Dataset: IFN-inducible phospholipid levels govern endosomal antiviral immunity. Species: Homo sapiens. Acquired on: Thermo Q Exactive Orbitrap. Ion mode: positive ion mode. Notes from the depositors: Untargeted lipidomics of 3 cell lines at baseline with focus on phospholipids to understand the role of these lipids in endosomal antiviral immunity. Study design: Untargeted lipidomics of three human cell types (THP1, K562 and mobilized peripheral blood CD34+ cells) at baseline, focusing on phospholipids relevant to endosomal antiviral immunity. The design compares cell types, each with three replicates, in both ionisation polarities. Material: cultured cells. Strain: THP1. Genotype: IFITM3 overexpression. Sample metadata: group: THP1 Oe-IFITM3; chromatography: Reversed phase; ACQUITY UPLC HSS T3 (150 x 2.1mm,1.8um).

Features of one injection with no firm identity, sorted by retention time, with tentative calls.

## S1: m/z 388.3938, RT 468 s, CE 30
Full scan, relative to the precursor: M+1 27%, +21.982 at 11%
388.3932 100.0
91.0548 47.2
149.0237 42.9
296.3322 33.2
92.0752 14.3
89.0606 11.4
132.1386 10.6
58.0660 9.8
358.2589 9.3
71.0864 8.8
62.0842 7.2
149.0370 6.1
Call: Tentatively N-Benzyldimethylstearyl ammonium, CCCCCCCCCCCCCCCCCC[N+](C)(C)Cc1ccccc1 or a related isomer (C27H50N, [M]+).

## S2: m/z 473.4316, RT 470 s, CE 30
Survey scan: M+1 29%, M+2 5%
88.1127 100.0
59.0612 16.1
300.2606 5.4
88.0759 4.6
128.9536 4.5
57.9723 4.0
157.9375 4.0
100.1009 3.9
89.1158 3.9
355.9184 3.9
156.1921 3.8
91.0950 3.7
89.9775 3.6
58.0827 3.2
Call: Fragments with one fitting formula: 88.1127 C5H14N+, 59.0612 C2H7N2+. Formula candidates: C27H57N2O4+ (score 0.49, explains 42%). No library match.

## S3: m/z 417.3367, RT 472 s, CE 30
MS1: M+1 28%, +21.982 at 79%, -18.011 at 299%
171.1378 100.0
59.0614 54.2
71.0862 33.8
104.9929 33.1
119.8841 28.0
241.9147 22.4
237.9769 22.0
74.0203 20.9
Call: Best ion formula, uncertain: C27H45O3+. Much of the strong signal is not assigned to this ion.

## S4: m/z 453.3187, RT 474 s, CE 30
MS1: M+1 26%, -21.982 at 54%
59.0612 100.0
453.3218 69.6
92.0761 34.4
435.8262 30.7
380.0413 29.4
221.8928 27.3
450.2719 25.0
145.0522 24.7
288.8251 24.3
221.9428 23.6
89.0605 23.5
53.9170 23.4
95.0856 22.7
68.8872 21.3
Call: Fragments with one fitting formula: 95.0856 C7H11+, 89.0605 C4H9O2+, 59.0612 C2H7N2+. Often a marker: 89.0605 (polyethylene glycol unit); isomers are possible. Formula: undetermined. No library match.

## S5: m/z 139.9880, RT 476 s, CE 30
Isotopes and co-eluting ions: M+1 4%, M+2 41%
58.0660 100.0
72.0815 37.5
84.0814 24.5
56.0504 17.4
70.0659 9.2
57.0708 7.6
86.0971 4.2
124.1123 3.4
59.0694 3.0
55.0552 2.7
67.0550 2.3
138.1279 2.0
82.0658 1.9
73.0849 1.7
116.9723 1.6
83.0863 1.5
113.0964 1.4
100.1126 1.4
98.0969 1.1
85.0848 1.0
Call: Formula: undetermined. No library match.

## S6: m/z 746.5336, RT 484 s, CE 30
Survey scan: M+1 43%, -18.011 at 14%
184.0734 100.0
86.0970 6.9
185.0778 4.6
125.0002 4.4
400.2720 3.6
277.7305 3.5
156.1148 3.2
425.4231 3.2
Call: Likely formula C40H76NO9P ([M+H]+, ion C40H77NO9P+). Likely class: Glycerophospholipids. Confidence 0.81.
Peaks:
86.0970: C5H12N+
125.0002: C2H6O4P+
184.0734: C5H15NO4P+

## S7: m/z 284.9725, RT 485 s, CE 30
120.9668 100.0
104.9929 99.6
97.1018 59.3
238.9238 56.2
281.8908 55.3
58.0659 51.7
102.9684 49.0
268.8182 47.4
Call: Likely inorganic or metal-containing ion. Confidence 0.65. The spectrum may be mixed.

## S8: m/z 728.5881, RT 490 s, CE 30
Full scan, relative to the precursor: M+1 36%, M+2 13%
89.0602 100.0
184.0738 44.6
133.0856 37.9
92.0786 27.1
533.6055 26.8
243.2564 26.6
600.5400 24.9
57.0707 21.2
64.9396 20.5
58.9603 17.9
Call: Fragments with one fitting formula: 89.0602 C4H9O2+, 57.0707 C4H9+. Often a marker: 89.0602 (polyethylene glycol unit); isomers are possible. Formula: undetermined. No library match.

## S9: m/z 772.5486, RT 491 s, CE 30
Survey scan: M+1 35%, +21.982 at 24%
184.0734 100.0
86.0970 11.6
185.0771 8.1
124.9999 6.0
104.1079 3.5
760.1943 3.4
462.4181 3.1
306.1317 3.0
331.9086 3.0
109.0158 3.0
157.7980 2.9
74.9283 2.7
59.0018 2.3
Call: Likely the lipid PC 34:3;O (C42H78NO9P, [M+H]+). Confidence 0.86.
Peaks:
86.0970: C5H12N+
124.9999: C2H6O4P+
184.0734: C5H15NO4P+

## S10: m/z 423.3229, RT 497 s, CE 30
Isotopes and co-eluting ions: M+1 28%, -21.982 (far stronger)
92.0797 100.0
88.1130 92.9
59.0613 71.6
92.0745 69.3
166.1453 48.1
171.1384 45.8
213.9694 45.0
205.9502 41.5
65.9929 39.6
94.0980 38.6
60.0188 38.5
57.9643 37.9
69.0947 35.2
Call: Composition C27H44NaO2+; not identified further. Another ion of the same compound would help confirm this. Much of the strong signal is not assigned to this ion.

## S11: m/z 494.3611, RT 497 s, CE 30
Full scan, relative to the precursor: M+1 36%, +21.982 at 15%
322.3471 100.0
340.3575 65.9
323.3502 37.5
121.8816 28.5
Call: Likely the lipid LPE O-20:1 (C25H52NO6P, [M+H]+). Confidence 0.81.
Peaks:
322.3471: C22H44N+
340.3575: C22H46NO+

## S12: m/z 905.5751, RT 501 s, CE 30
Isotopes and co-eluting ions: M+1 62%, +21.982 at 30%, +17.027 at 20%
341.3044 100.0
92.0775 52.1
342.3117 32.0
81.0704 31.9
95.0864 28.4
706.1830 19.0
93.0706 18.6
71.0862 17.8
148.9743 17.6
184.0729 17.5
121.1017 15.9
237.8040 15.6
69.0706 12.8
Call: Fragments with one fitting formula: 121.1017 C9H13+, 95.0864 C7H11+, 93.0706 C7H9+, 81.0704 C6H9+, 71.0862 C5H11+, 69.0706 C5H9+. Formula: undetermined. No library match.

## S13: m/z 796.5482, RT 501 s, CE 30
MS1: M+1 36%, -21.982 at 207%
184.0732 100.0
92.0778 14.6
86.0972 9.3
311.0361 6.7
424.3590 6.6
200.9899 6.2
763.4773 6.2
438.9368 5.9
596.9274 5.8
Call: Best ion formula, uncertain: C42H80NNaO9P+. Likely class: Glycerophospholipids. Another ion of the same compound would help confirm this. Confidence 0.90.
Peaks:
86.0972: C5H12N+
424.3590: C29H46NO+

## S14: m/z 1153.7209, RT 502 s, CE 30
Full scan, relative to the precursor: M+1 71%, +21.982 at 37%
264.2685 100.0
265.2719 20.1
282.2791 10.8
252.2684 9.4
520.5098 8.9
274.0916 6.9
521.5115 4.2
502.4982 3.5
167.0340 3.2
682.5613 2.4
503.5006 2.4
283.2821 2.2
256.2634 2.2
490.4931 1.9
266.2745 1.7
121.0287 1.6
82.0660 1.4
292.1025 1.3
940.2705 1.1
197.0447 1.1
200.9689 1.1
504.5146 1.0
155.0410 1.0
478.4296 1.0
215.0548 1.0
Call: Tentatively GM3 d18:1/16:0, CCCCCCCCCCCCCC=CC(O)C(COC1OC(CO)C(OC2OC(CO)C(O)C(OC3(C(=O)O)CC(O)C(NC(C)=O)C(C(O)C(O)CO)O3)C2O)C(O)C1O)NC(=O)CCCCCCCCCCCCCCC or a related isomer (C57H104N2O21, [M+H]+). Likely class: Sphingolipids. Confidence 0.65.
Chance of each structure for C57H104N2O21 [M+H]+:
GM3 d18:1/16:0, CCCCCCCCCCCCCC=CC(O)C(COC1OC(CO)C(OC2OC(CO)C(O)C(OC3(C(=O)O)CC(O)C(NC(C)=O)C(C(O)C(O)CO)O3)C2O)C(O)C1O)NC(=O)CCCCCCCCCCCCCCC (0.65)
other (0.35)
Peaks:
252.2684: C17H34N+
264.2685: C18H34N+
282.2791: C18H36NO+

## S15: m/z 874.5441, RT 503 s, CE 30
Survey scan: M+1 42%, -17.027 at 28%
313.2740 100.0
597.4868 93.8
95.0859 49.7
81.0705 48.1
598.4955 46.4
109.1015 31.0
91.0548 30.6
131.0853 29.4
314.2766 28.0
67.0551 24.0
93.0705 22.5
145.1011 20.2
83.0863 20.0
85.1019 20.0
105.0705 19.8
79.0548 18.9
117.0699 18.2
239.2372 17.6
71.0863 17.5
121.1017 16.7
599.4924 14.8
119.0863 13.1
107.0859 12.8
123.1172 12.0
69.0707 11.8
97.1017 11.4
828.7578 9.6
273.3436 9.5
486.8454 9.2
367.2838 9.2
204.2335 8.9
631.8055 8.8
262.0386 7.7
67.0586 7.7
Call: Composition C45H81NO13P+; not identified further. A better scan would help confirm this. Confidence 0.97.
Peaks:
67.0551: C5H7+
69.0707: C5H9+
71.0863: C5H11+
79.0548: C6H7+
81.0705: C6H9+
83.0863: C6H11+
85.1019: C6H13+
91.0548: C7H7+
93.0705: C7H9+
95.0859: C7H11+
97.1017: C7H13+
105.0705: C8H9+
107.0859: C8H11+
109.1015: C8H13+
117.0699: C9H9+
119.0863: C9H11+
121.1017: C9H13+
123.1172: C9H15+
131.0853: C10H11+
145.1011: C11H13+
239.2372: C16H31O+
313.2740: C19H37O3+
597.4868: C32H70O7P+
598.4955: C35H69NO4P+
